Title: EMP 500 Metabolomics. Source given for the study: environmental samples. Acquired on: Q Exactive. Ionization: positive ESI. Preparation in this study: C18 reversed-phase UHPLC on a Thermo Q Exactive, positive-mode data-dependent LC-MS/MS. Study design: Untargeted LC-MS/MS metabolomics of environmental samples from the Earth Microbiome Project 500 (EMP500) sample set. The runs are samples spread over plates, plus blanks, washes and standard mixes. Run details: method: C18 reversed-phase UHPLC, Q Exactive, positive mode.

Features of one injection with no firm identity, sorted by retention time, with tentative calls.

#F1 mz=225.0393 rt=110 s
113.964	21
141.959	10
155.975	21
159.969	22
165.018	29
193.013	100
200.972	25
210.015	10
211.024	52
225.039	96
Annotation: Likely formula C10H8O6 ([M+H]+, ion C10H9O6+).
Fragment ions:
165.018 = C8H5O4+ (loss of C2H4O2)
193.013 = C9H5O5+ (loss of CH4O)
210.015 = C9H6O6+•
211.024 = C9H7O6+ (loss of CH2)
225.039 = C10H9O6+ (precursor)

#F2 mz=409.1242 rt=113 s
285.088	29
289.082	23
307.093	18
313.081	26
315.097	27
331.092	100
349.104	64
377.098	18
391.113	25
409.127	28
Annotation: Tentative formulas, best first: C18H21N2O9+ 0.76; C19H25N2O4S2+ 0.12. The first would be C18H20N2O9 as [M+H]+. Assuming C18H21N2O9+: assigned ions: 391.113 C18H19N2O8+, 377.098 C17H17N2O8+, 349.104 C16H17N2O7+, 331.092 C16H15N2O6+, 315.097 C16H15N2O5+, 313.081 C16H13N2O5+, 307.093 C14H15N2O6+, 289.082 C14H13N2O5+, 285.088 C15H13N2O4+. Precursor loses H2O to 391.113, CH4O to 377.098, C2H4O2 to 349.104.

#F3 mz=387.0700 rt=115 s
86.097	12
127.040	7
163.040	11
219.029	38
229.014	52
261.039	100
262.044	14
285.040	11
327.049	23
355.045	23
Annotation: Tentative formulas, best first: C11H21N2O9P2+ 0.16. Precursor loses CH4O to 355.045, C2H4O2 to 327.049. Low-mass fragments fit 127.040 C6H7O3+, 86.097 C5H12N+.

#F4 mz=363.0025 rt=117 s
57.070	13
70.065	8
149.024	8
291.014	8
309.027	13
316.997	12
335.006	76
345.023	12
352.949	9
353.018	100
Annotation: Precursor loses CH2O2 to 316.997. Low-mass fragments fit 70.065 C4H8N+, 57.070 C4H9+.

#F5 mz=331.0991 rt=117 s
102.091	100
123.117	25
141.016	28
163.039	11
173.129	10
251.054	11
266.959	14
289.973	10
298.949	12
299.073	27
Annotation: Precursor loses CH4O to 299.073. Low-mass fragments fit 123.117 C9H15+, 102.091 C5H12NO+.

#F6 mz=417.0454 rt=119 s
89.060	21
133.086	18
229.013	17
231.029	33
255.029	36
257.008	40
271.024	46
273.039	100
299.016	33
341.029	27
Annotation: Low-mass fragments fit 89.060 C4H9O2+. Often a marker: 89.060 (polyethylene glycol unit); isomers are possible.

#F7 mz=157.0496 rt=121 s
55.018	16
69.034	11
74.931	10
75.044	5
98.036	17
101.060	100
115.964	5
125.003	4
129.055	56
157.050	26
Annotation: Likely formula C7H8O4 ([M+H]+, ion C7H9O4+).
Fragment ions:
55.018 = C3H3O+ (loss of C4H6O3)
69.034 = C4H5O+ (loss of C3H4O3)
75.044 = C3H7O2+ (loss of C4H2O2)
101.060 = C5H9O2+ (loss of C2O2)
129.055 = C6H9O3+ (loss of CO)
157.050 = C7H9O4+ (precursor)

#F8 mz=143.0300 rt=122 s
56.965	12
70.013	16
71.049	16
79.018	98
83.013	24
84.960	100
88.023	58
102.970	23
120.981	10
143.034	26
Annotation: Low-mass fragments fit 71.049 C4H7O+.

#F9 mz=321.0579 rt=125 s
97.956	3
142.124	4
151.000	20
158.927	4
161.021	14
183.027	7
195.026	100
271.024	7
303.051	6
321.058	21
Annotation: Tentative composition C15H13O8+. A better scan would help confirm this. Some main peaks are unassigned, so the spectrum may be mixed.

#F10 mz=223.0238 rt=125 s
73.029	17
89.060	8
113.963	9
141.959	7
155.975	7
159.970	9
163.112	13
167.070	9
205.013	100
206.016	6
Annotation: Likely formula C10H6O6 ([M+H]+, ion C10H7O6+).

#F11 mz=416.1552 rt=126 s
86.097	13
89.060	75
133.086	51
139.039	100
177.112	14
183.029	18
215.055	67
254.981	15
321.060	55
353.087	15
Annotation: Tentative formulas, best first: C18H26NO10+ 0.76. Assuming C18H26NO10+: assigned ions: 353.087 C16H17O9+, 321.060 C15H13O8+, 215.055 C9H11O6+, 183.029 C8H7O5+, 177.112 C8H17O4+, 139.039 C7H7O3+, 133.086 C6H13O3+, 89.060 C4H9O2+.

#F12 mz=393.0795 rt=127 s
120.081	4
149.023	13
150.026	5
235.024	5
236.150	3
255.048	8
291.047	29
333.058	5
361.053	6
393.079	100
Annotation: Tentative formulas, best first: C12H18N4O9P+ 0.40. Precursor loses CH4O to 361.053, C2H4O2 to 333.058. Low-mass fragments fit 120.081 C8H10N+.

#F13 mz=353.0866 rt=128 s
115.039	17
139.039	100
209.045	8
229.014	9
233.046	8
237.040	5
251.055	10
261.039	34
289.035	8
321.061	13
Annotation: Tentative composition C16H17O9+.
Fragment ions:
115.039 = C5H7O3+
139.039 = C7H7O3+
209.045 = C10H9O5+ (loss of C6H8O4)
233.046 = C12H9O5+ (loss of C4H8O4)
237.040 = C11H9O6+ (loss of C5H8O3)
251.055 = C12H11O6+ (loss of C4H6O3)
261.039 = C13H9O6+ (loss of C3H8O3)
289.035 = C14H9O7+ (loss of C2H8O2)
321.061 = C15H13O8+ (loss of CH4O)

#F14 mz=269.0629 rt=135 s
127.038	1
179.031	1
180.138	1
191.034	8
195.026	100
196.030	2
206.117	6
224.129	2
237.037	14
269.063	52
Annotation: Tentative composition C10H14NaO7+.
Fragment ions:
191.034 = C10H7O4+ (loss of H7NaO3)
195.026 = C7H8NaO5+ (loss of C3H6O2)
237.037 = C9H10NaO6+ (loss of CH4O)
269.063 = C10H14NaO7+ (precursor)

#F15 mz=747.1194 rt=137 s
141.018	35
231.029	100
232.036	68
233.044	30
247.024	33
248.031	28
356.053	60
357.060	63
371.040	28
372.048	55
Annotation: Tentative composition C36H27O18+. Likely class: Tannins.
Fragment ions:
141.018 = C6H5O4+
231.029 = C12H7O5+
232.036 = C12H8O5+•
233.044 = C12H9O5+
247.024 = C12H7O6+
248.031 = C12H8O6+•
356.053 = C18H12O8+•
357.060 = C18H13O8+
371.040 = C18H11O9+
372.048 = C18H12O9+•

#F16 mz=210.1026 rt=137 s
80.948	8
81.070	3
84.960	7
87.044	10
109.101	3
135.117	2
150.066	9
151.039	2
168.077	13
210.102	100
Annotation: Low-mass fragments fit 109.101 C8H13+, 81.070 C6H9+.

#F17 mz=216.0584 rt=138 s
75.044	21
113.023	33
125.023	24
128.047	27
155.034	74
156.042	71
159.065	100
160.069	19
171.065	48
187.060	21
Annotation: Likely formula C9H10O6 ([M+H]+, ion C9H11O6+). The selected precursor is its M+1 isotope peak.

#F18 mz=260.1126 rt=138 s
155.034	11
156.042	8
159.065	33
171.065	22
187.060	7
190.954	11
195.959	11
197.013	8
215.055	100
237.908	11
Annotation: Tentative composition C11H18NO6+.
Fragment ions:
155.034 = C7H7O4+ (loss of C4H11NO2)
159.065 = C7H11O4+ (loss of C4H7NO2)
171.065 = C8H11O4+ (loss of C3H7NO2)
187.060 = C8H11O5+ (loss of C3H7NO)
215.055 = C9H11O6+ (loss of C2H7N)

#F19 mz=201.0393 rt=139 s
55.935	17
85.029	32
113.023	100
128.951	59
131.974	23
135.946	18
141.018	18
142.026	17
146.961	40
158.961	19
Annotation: Tentative composition C8H9O6+.

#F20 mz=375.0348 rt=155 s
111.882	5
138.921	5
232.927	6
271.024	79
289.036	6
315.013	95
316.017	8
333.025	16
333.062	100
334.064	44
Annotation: Precursor loses C2H2O to 333.025, C2H4O2 to 315.013.

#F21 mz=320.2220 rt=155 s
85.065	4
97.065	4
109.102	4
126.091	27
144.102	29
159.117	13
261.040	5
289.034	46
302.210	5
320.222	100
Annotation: Tentative composition C19H30NO3+.
Fragment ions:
85.065 = C5H9O+
97.065 = C6H9O+
109.102 = C8H13+
126.091 = C7H12NO+ (loss of C12H18O2)
144.102 = C7H14NO2+ (loss of C12H16O)
159.117 = C12H15+ (loss of C7H15NO3)
320.222 = C19H30NO3+ (precursor)

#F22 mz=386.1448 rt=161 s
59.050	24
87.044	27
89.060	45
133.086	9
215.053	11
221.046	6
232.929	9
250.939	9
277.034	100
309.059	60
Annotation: Tentative formulas, best first: C17H24NO9+ 0.40. Low-mass fragments fit 89.060 C4H9O2+, 87.044 C4H7O2+, 59.050 C3H7O+. Often a marker: 89.060 (polyethylene glycol unit); isomers are possible.

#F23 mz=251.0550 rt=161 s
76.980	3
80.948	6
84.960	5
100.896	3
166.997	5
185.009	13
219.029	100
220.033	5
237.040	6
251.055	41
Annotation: Likely formula C12H10O6 ([M+H]+, ion C12H11O6+).
Fragment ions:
185.009 = C7H5O6+ (loss of C5H6)
219.029 = C11H7O5+ (loss of CH4O)
237.040 = C11H9O6+ (loss of CH2)
251.055 = C12H11O6+ (precursor)

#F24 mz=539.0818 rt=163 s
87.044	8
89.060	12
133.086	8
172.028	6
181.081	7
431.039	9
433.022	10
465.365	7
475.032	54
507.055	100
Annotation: Precursor loses CH4O to 507.055. Low-mass fragments fit 133.086 C6H13O3+, 89.060 C4H9O2+, 87.044 C4H7O2+.

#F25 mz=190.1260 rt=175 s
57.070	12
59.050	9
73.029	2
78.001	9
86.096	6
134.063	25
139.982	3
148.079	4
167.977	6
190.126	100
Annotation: Likely formula C9H19NOS ([M+H]+, ion C9H20NOS+).
Chance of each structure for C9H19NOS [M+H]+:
0.05 dibutylcarbamothioic S-acid, CCCCN(CCCC)C(=O)S
0.05 bis(2-methylpropyl)carbamothioic S-acid, CC(C)CN(CC(C)C)C(=O)S
0.90 something else
Fragment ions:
57.070 = C4H9+ (loss of C5H11NOS)
59.050 = C3H7O+ (loss of C6H13NS)
78.001 = CH4NOS+ (loss of C8H16)
86.096 = C5H12N+ (loss of C4H8OS)
134.063 = C5H12NOS+ (loss of C4H8)
148.079 = C6H14NOS+ (loss of C3H6)
190.126 = C9H20NOS+ (precursor)

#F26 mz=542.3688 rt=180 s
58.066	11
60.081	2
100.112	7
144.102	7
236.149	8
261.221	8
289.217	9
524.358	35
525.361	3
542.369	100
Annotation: Tentative composition C29H52NO8+.
Fragment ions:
58.066 = C3H8N+
60.081 = C3H10N+
100.112 = C6H14N+
144.102 = C7H14NO2+
236.149 = C10H22NO5+
261.221 = C18H29O+
289.217 = C19H29O2+
524.358 = C29H50NO7+ (loss of H2O)
542.369 = C29H52NO8+ (precursor)

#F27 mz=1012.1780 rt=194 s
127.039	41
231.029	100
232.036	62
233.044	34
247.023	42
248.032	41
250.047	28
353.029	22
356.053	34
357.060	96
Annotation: Likely formula C48H34O24 ([M+NH4]+, ion C48H38NO24+).
Chance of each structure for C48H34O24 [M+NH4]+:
0.07 Octaphlorethol A, Oc1cc(O)cc(Oc2c(O)cc(Oc3c(O)cc(Oc4c(O)cc(Oc5cc(O)c(Oc6cc(O)c(Oc7cc(O)c(Oc8c(O)cc(O)cc8O)c(O)c7)c(O)c6)c(O)c5)cc4O)cc3O)cc2O)c1
0.03 Oc1cc(O)cc(Oc2c(Oc3c(O)cc(Oc4c(O)cc(O)cc4O)c(-c4c(O)cc(O)cc4O)c3O)cc(O)cc2Oc2c(O)cc(Oc3c(O)cc(O)cc3O)c(-c3c(O)cc(O)cc3O)c2O)c1
0.90 something else
Fragment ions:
127.039 = C6H7O3+
231.029 = C12H7O5+
232.036 = C12H8O5+•
233.044 = C12H9O5+
247.023 = C12H7O6+
248.032 = C12H8O6+•
250.047 = C12H10O6+•
356.053 = C18H12O8+•
357.060 = C18H13O8+

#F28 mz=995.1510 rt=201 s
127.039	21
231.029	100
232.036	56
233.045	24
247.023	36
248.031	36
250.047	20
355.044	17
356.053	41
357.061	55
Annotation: Tentative composition C48H35O24+.
Fragment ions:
127.039 = C6H7O3+
231.029 = C12H7O5+
232.036 = C12H8O5+•
233.045 = C12H9O5+
247.023 = C12H7O6+
248.031 = C12H8O6+•
250.047 = C12H10O6+•
355.044 = C18H11O8+
356.053 = C18H12O8+•
357.061 = C18H13O8+

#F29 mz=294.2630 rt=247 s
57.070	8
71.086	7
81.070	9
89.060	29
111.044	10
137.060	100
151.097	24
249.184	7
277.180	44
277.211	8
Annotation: The ion is C15H36NO4+. A better scan would help confirm this.

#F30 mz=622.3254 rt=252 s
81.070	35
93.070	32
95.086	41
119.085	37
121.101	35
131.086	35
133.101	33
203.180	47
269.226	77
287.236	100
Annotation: Tentative formulas, best first: C25H52NO16+ 0.16. Low-mass fragments fit 133.101 C10H13+, 131.086 C10H11+, 121.101 C9H13+, 119.085 C9H11+, 95.086 C7H11+, 93.070 C7H9+, 81.070 C6H9+.

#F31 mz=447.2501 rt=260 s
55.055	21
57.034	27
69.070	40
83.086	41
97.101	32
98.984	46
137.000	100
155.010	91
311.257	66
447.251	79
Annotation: Tentative formulas, best first: C22H40O7P+ 0.37. Low-mass fragments fit 97.101 C7H13+, 83.086 C6H11+, 69.070 C5H9+, 57.034 C3H5O+, 55.055 C4H7+.

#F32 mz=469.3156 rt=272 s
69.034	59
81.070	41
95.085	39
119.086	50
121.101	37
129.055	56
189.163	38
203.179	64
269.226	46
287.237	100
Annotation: Tentatively the lipid FA 20:4 ester of mannitol (C26H44O7, [M+H]+).
Fragment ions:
69.034 = C4H5O+
81.070 = C6H9+
95.085 = C7H11+
119.086 = C9H11+
121.101 = C9H13+
129.055 = C6H9O3+
189.163 = C14H21+
203.179 = C15H23+
287.237 = C20H31O+ (loss of C6H14O6)

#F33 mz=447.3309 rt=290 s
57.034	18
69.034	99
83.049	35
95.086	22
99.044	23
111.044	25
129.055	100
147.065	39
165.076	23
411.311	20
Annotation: Likely formula C24H46O7 ([M+H]+, ion C24H47O7+). Likely class: Fatty Acyls.
Fragment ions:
57.034 = C3H5O+
69.034 = C4H5O+
83.049 = C5H7O+
95.086 = C7H11+
99.044 = C5H7O2+
111.044 = C6H7O2+
129.055 = C6H9O3+
147.065 = C6H11O4+
165.076 = C6H13O5+
411.311 = C24H43O5+ (loss of 2 H2O)

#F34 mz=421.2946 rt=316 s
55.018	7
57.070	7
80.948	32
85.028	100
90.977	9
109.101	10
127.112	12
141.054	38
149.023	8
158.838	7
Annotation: Tentative composition C25H41O5+. This ion alone may not settle the call.
Fragment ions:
55.018 = C3H3O+
57.070 = C4H9+
85.028 = C4H5O2+
109.101 = C8H13+
127.112 = C8H15O+
141.054 = C7H9O3+
149.023 = C8H5O3+
